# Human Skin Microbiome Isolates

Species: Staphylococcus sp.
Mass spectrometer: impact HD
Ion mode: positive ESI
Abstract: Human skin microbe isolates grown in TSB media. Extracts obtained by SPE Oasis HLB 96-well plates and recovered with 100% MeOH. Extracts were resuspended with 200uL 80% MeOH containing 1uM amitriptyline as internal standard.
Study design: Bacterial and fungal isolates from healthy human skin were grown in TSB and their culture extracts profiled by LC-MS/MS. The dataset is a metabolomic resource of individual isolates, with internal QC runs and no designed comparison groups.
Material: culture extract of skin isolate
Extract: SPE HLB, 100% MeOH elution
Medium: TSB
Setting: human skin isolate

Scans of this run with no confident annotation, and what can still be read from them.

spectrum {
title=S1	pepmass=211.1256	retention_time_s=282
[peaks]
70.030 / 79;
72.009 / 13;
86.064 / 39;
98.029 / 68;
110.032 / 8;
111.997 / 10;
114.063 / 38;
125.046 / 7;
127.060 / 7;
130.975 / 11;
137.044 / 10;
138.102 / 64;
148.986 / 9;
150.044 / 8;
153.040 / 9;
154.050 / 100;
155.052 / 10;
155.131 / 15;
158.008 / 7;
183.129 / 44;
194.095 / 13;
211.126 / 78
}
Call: Losses from the precursor: CO to 183.129.

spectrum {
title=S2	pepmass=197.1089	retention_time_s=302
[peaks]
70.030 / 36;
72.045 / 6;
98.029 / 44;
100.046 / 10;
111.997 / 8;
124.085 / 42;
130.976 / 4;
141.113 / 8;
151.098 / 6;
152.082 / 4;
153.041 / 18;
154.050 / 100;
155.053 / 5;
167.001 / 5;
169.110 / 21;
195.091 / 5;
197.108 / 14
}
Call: No annotation.

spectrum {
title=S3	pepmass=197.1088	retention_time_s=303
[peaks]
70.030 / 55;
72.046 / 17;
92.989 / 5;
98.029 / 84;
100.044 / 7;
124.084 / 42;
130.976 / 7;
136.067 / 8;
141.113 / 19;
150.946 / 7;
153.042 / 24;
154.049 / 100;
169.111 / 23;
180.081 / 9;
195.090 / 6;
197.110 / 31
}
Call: Not annotated.

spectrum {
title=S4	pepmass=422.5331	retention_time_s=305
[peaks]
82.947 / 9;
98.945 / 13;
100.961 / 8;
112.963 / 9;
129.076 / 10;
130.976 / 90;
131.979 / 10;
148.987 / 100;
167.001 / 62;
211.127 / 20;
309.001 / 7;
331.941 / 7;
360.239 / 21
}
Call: Likely inorganic or metal-containing ion. (p = 0.80)

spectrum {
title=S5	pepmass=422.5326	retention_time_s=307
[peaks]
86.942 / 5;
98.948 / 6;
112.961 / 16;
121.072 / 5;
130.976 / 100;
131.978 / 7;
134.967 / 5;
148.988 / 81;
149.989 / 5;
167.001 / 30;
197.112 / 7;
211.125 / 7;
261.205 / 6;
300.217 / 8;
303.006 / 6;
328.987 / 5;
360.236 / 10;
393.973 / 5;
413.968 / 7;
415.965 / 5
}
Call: Likely inorganic or metal-containing ion. (p = 0.80)

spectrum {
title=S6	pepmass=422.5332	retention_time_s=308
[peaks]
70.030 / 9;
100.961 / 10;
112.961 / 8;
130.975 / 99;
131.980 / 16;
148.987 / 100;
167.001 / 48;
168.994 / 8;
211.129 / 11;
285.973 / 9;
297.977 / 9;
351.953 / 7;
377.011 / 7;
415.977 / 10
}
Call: Likely inorganic or metal-containing ion. (p = 0.80)

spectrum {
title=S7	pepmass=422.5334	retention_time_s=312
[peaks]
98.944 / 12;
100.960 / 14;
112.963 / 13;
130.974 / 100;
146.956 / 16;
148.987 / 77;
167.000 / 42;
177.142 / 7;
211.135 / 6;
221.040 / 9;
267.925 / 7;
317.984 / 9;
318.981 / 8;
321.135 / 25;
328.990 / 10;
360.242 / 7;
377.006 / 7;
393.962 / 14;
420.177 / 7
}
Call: Likely inorganic or metal-containing ion. This scan alone may not settle the call. (p = 0.78)

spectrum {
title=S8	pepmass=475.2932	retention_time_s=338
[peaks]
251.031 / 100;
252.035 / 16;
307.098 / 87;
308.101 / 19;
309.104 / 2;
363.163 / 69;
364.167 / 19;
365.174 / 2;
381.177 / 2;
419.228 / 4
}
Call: Ion formula probably C26H35N8O+. Another ion of the same compound would help confirm this. Some main peaks are unassigned, so the spectrum may be mixed.

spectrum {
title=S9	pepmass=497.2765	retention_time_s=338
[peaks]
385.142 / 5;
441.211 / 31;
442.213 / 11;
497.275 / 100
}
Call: Ion formula probably C26H34N8NaO+. This scan alone may not settle the call. (p = 0.77).
Peak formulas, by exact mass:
441.211 C22H26N8NaO+ (loss of C4H8)
497.275 C26H34N8NaO+ precursor

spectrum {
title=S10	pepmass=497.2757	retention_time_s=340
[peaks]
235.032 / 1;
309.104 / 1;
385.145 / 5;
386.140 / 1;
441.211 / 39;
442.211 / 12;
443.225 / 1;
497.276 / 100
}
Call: Ion formula probably C26H34N8NaO+. This scan alone may not settle the call. (p = 0.78).
Peak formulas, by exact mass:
441.211 C22H26N8NaO+ (loss of C4H8)
497.276 C26H34N8NaO+ precursor

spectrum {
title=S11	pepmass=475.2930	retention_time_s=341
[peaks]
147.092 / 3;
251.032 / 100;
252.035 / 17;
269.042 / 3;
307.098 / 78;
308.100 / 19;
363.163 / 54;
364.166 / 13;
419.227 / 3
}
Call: Ion formula probably C26H35N8O+. Another ion of the same compound would help confirm this. Some main peaks are unassigned, so the spectrum may be mixed.

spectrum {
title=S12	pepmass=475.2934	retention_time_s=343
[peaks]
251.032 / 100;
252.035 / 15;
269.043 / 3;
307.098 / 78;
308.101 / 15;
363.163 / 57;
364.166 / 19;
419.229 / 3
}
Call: Ion formula probably C26H35N8O+. Another ion of the same compound would help confirm this. Some main peaks are unassigned, so the spectrum may be mixed.

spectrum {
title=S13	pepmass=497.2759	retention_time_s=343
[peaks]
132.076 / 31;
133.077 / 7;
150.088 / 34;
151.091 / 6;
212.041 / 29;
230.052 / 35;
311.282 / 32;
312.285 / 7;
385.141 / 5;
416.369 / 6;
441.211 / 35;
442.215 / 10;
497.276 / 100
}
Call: Ion formula probably C26H34N8NaO+. This scan alone may not settle the call. (p = 0.78).
Peak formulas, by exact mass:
212.041 C7H5N6NaO+•
441.211 C22H26N8NaO+ (loss of C4H8)
497.276 C26H34N8NaO+ precursor

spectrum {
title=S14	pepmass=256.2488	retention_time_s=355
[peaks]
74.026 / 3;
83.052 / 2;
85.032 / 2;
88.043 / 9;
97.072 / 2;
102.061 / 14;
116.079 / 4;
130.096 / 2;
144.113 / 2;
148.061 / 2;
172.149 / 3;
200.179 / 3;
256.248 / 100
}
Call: Not annotated.

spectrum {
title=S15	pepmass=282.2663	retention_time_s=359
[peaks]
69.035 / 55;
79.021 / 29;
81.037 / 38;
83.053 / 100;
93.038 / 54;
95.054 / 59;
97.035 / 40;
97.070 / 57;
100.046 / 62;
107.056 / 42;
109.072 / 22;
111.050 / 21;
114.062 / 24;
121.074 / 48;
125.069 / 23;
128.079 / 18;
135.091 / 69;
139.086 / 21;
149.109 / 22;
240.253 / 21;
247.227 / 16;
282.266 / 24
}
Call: Unknown.

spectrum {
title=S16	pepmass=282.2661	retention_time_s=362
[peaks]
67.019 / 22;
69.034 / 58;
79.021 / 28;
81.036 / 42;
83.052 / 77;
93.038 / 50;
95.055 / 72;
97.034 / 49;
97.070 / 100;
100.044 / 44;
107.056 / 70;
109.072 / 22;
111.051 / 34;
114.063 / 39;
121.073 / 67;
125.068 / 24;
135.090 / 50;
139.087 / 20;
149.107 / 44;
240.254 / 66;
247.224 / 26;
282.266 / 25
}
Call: Fragments with one fitting formula: 69.034 C4H5O+.

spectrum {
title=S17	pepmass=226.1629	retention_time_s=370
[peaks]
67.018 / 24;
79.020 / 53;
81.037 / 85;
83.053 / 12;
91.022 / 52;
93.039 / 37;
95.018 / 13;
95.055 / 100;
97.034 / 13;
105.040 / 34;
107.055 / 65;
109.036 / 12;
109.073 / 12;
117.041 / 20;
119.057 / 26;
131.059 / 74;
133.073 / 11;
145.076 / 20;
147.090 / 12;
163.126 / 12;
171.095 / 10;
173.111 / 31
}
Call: No annotation.

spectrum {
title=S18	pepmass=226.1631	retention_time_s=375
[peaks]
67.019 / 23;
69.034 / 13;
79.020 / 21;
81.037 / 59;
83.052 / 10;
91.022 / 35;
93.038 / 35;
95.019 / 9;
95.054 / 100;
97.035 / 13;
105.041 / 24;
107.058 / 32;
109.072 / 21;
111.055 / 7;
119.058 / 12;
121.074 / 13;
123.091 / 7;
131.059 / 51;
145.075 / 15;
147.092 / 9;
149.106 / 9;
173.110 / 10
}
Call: Unknown.

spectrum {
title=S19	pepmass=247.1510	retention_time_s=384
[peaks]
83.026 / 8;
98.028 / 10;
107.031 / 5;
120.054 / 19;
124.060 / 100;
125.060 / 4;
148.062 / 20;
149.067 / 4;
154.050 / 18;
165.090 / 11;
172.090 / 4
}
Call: Unassigned.

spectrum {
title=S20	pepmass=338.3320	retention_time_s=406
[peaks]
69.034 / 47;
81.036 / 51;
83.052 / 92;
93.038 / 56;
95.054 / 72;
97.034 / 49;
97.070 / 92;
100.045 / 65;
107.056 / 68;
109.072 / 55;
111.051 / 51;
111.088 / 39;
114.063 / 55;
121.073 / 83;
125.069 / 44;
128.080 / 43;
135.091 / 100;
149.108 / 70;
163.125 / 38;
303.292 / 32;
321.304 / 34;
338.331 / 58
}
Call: Losses from the precursor: NH3 to 321.304.

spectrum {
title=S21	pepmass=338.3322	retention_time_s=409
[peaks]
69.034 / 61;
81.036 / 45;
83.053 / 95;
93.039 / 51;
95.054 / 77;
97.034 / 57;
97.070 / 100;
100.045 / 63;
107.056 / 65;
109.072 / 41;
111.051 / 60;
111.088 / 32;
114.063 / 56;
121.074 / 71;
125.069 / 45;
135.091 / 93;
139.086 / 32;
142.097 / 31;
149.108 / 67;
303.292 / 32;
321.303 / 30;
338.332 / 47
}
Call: Not annotated.

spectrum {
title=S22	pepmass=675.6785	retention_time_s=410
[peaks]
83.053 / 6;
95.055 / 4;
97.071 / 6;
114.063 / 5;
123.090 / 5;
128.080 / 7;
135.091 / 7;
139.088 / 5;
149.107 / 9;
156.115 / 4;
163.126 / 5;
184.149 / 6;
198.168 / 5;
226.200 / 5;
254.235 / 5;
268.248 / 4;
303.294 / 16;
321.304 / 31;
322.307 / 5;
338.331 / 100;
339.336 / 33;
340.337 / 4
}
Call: Fragments with one fitting formula: 149.107 C9H13N2+, 135.091 C8H11N2+.
